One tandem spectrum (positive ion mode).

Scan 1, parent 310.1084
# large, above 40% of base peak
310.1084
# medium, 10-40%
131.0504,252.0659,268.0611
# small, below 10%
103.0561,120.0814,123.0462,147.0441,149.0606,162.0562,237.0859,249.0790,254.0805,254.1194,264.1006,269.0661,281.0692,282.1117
Precursor loses C3H6 to 268.0611. Ion C18H16NO4+, likely [M+H]+ of C18H15NO4; structure open. Observed at 203 s.

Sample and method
Source given for the study: food metagenome
Mass spectrometer: maXis
Food category: food_source_plant
Setting: solid material, frozen
Extract: ethanol-water (19:1)
Method: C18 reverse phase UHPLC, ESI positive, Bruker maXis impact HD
Material: Betel_nut_leaf
Dataset: GFOP - Food - Beverage - Data set 1
Keywords: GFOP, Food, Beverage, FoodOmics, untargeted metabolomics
